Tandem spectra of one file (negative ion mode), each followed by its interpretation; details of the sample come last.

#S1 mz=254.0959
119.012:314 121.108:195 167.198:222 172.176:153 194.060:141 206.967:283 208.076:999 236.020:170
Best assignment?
Tentative composition C9H17O8-. What was isolated is the M+1 isotope of that ion. Retention time: 21.1 min. CE 35.

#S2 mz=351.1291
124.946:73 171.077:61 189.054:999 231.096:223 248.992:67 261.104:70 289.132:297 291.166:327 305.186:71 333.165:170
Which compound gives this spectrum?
Tentative composition C14H23O10-. This scan alone may not settle the call. Some main peaks are unassigned, so the spectrum may be mixed. Retention time: 31.6 min. CE 35.

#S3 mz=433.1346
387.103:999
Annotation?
Tentative composition C18H25O12-. This scan alone may not settle the call. Some main peaks are unassigned, so the spectrum may be mixed. Retention time: 35.2 min. CE 35.

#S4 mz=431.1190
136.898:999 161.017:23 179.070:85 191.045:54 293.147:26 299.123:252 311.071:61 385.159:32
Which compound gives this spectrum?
Tentative composition C18H23O12-. Another ion of the same compound would help confirm this. Some main peaks are unassigned, so the spectrum may be mixed. Retention time: 29.7 min. CE 35.

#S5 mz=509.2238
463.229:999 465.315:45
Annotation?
Tentative composition C22H37O13-. Some main peaks are unassigned, so the spectrum may be mixed. Retention time: 37.7 min. CE 35.

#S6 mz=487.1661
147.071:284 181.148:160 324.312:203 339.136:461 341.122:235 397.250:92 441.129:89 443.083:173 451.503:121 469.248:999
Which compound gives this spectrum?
Tentative composition C18H31O15-. This scan alone may not settle the call. Some main peaks are unassigned, so the spectrum may be mixed. Retention time: 22.4 min. CE 35.

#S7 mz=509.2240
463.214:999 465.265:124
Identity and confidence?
Tentative composition C22H37O13-. Retention time: 37.5 min. CE 35.

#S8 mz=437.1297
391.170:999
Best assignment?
Tentative composition C17H25O13-. This scan alone may not settle the call. Some main peaks are unassigned, so the spectrum may be mixed. Retention time: 31.5 min. CE 35.

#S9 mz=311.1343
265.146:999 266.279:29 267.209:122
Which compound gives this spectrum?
Tentative composition C12H23O9-. This scan alone may not settle the call. Some main peaks are unassigned, so the spectrum may be mixed. Retention time: 26.8 min. CE 35.

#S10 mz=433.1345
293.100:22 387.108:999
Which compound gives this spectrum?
Tentative composition C18H25O12-. This scan alone may not settle the call. Some main peaks are unassigned, so the spectrum may be mixed. Retention time: 35.3 min. CE 35.

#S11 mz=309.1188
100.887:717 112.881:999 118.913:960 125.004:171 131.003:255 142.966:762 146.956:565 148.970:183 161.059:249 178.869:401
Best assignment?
The ion is C12H21O9-. This scan alone may not settle the call. Some main peaks are unassigned, so the spectrum may be mixed. Retention time: 29.5 min. CE 35.

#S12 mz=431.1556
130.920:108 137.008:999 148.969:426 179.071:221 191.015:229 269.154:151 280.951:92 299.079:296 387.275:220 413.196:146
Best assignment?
Tentative composition C19H27O11-. This scan alone may not settle the call. Retention time: 36.8 min. CE 35.

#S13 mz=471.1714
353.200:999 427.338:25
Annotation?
Tentative composition C18H31O14-. This scan alone may not settle the call. Some main peaks are unassigned, so the spectrum may be mixed. Retention time: 27.6 min. CE 35.

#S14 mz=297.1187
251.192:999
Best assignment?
The ion is C11H21O9-. This scan alone may not settle the call. Some main peaks are unassigned, so the spectrum may be mixed. Retention time: 23.1 min. CE 35.

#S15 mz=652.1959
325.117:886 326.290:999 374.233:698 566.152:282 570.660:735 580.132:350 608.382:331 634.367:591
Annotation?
Tentative composition C30H35O16-. What was isolated is the M+1 isotope of that ion. Retention time: 36.0 min. CE 35.

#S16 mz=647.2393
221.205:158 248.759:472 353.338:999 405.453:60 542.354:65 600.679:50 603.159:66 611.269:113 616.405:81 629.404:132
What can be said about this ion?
Tentative composition C25H43O19-. Some main peaks are unassigned, so the spectrum may be mixed. Retention time: 28.4 min. CE 35.

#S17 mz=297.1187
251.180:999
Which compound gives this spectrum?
The ion is C11H21O9-. This scan alone may not settle the call. Some main peaks are unassigned, so the spectrum may be mixed. Retention time: 24.7 min. CE 35.

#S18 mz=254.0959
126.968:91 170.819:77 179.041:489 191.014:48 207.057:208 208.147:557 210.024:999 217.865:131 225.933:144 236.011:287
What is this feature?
Tentative composition C9H17O8-. What was isolated is the M+1 isotope of that ion. Retention time: 20.1 min. CE 35.

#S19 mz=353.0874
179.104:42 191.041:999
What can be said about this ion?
The ion is C16H17O9-. This scan alone may not settle the call. Retention time: 36.7 min. CE 35.

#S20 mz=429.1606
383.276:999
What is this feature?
Tentative composition C16H29O13-. Another ion of the same compound would help confirm this. Some main peaks are unassigned, so the spectrum may be mixed. Retention time: 27.4 min. CE 35.

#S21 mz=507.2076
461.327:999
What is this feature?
Tentative composition C22H35O13-. Another ion of the same compound would help confirm this. Some main peaks are unassigned, so the spectrum may be mixed. Retention time: 31.9 min. CE 35.

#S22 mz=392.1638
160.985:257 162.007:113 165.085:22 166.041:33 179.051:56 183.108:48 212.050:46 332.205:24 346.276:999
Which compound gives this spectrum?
Tentative composition C17H27O10-. What was isolated is the M+1 isotope of that ion. Retention time: 32.1 min. CE 35.

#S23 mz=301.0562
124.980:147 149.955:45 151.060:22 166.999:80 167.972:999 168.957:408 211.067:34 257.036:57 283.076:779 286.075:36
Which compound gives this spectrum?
Reads as inorganic or metal-containing ion. This scan alone may not settle the call. Confidence 0.78. Retention time: 31.1 min. CE 35.

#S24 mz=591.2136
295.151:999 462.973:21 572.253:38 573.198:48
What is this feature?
Tentative composition C22H39O18-. This scan alone may not settle the call. Some main peaks are unassigned, so the spectrum may be mixed. Retention time: 25.5 min. CE 35.

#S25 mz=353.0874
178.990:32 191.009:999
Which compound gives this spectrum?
The ion is C16H17O9-. This scan alone may not settle the call. Some main peaks are unassigned, so the spectrum may be mixed. Retention time: 36.8 min. CE 35.

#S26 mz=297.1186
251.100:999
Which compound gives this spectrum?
The ion is C11H21O9-. This scan alone may not settle the call. Some main peaks are unassigned, so the spectrum may be mixed. Retention time: 23.3 min. CE 35.

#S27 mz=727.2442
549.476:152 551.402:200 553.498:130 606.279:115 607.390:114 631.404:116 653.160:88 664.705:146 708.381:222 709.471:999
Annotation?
Tentative composition C33H43O18-. This scan alone may not settle the call. Some main peaks are unassigned, so the spectrum may be mixed. Retention time: 37.4 min. CE 35.

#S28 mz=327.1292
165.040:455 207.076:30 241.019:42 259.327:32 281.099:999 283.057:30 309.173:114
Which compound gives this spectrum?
Tentative composition C12H23O10-. Another ion of the same compound would help confirm this. Some main peaks are unassigned, so the spectrum may be mixed. Retention time: 27.0 min. CE 35.

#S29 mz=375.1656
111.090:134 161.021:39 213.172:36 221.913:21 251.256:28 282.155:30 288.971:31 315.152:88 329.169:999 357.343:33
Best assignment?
Tentative composition C17H27O9-. This scan alone may not settle the call. Some main peaks are unassigned, so the spectrum may be mixed. Retention time: 30.1 min. CE 35.

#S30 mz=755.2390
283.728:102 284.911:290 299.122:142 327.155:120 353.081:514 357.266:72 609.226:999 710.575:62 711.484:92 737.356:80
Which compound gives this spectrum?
Tentative composition C34H43O19-. Retention time: 37.1 min. CE 35.

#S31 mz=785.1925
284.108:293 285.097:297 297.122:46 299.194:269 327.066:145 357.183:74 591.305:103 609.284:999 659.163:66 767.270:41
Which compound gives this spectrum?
Tentative composition C37H37O19-. This scan alone may not settle the call. Some main peaks are unassigned, so the spectrum may be mixed. Retention time: 37.0 min. CE 35.

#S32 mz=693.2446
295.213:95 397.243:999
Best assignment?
Ranked ion formulas (unconfirmed): C26H45O21- (score 0.87, explains 79%); C39H37N2O10- (score 0.11, explains 79%). Under C26H45O21-: fragments: 397.243 C18H37O9-, 295.213 C14H31O6-. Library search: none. Retention time: 25.5 min. CE 35.

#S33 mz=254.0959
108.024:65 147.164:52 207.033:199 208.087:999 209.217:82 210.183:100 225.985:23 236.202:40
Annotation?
Tentative composition C9H17O8-. What was isolated is the M+1 isotope of that ion. Retention time: 24.4 min. CE 35.

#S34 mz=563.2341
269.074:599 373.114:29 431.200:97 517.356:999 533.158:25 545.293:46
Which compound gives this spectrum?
Tentative composition C25H39O14-. This scan alone may not settle the call. Some main peaks are unassigned, so the spectrum may be mixed. Retention time: 37.7 min. CE 35.

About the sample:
Listed for the study as a whole: Petroselinum crispum, blank sample
Acquired on: LTQ-FT (Thermo Fisher Scientific)
Run details: treatment: cultivation shelf grown; organism: Petroselinum crispum; tissue: shoot; cultivar: Paramount
Study: LC-MS analysis of parsley
